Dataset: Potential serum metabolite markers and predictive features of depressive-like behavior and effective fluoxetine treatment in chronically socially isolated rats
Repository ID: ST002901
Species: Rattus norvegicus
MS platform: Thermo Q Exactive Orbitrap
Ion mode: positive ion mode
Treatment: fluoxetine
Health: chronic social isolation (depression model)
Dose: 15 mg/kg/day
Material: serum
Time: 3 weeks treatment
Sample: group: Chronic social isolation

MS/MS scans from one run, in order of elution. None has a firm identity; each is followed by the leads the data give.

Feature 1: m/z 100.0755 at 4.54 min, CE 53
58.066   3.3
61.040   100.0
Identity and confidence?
Best ion formula, uncertain: C5H10NO+. Some main peaks are unassigned, so the spectrum may be mixed.

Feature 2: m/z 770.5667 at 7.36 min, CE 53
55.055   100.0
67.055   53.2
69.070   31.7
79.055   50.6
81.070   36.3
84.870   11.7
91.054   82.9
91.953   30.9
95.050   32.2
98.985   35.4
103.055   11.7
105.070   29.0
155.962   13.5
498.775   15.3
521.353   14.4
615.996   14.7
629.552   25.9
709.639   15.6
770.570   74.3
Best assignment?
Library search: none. Formula: undetermined. Neutral losses: C2H8NO4P to 629.552.

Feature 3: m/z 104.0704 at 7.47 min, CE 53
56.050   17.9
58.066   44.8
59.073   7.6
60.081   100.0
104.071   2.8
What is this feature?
Ion C4H10NO2+, likely [M+H]+ of C4H9NO2; structure open. Estimated probability 0.74. The spectrum may be mixed.
Peaks: 56.050 = C3H6N+ | 58.066 = C3H8N+ | 60.081 = C3H10N+ | 104.071 = C4H10NO2+ precursor

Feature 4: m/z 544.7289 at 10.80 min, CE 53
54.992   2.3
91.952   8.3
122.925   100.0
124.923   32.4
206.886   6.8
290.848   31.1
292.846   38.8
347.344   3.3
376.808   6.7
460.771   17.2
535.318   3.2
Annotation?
Likely inorganic or metal-containing ion. Estimated probability 0.80.

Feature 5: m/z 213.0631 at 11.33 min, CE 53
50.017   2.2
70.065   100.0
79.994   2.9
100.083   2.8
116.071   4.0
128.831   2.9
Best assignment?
Ion C7H14KN2O3+, likely [M+K]+ of C7H14N2O3; structure open. Likely class: Carboxylic acids and derivatives. Another ion of the same compound would help confirm this. Estimated probability 0.89.
Peaks: 70.065 = C4H8N+

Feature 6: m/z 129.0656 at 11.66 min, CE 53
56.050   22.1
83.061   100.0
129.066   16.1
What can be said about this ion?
Tentatively 2-Amino-4-cyanobutanoic acid, N#CCCC(N)C(=O)O (C5H8N2O2, [M+H]+). Likely class: Carboxylic acids and derivatives. Estimated probability 0.68.
Peaks: 56.050 = C3H6N+ | 83.061 = C4H7N2+ | 129.066 = C5H9N2O2+ precursor
Structure candidates for C5H8N2O2 [M+H]+, most likely first: 2-Amino-4-cyanobutanoic acid, N#CCCC(N)C(=O)O, p=68% | 1,2,3,4-tetrahydropyridazine-3-carboxylic acid, O=C(O)C1CC=CNN1, p=7% | 1,2,3,6-tetrahydropyrazine-2-carboxylic acid, O=C(O)C1CN=CCN1, p=7% | other, p=18%

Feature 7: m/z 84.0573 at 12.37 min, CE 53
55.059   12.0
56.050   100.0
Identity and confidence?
Ion C3H6N3+, likely [M+H]+ of C3H5N3; structure open. The spectrum may be mixed.

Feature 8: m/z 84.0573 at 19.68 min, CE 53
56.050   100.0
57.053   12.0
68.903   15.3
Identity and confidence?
Ion C3H6N3+, likely [M+H]+ of C3H5N3; structure open. The spectrum may be mixed.

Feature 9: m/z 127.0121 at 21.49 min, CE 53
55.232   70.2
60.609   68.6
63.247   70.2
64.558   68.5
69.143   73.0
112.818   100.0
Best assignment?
Best ion formula, uncertain: C7H6Cl+. What was isolated is the M+2 isotope of that ion.

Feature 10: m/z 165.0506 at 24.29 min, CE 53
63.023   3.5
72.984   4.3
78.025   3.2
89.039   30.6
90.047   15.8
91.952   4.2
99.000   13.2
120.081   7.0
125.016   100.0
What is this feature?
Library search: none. Formula: undetermined. The spectrum may be mixed.

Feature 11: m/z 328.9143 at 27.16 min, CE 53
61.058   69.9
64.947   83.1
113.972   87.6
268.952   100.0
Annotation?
Likely inorganic or metal-containing ion. Estimated probability 0.65.

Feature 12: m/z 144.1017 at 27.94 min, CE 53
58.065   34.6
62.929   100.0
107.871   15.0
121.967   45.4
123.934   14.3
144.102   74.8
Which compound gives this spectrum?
Ion formula C7H14NO2+; adduct and structure open. Some main peaks are unassigned, so the spectrum may be mixed.

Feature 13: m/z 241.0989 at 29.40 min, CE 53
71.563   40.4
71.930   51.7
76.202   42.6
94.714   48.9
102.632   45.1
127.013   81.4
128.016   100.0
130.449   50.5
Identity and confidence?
Best ion formula, uncertain: C11H15N2O4+. What was isolated is the M+2 isotope of that ion.

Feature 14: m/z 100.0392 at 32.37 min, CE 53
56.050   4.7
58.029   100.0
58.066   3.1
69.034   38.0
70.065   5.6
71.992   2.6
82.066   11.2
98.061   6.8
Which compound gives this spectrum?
Best ion formula, uncertain: C4H6NO2+. Estimated probability 0.63. The spectrum may be mixed.
Peaks: 56.050 = C3H6N+ | 58.029 = C2H4NO+

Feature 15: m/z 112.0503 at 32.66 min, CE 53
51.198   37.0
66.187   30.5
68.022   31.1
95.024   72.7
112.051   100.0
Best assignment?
Ion formula C4H6N3O+; adduct and structure open. A better scan would help confirm this.
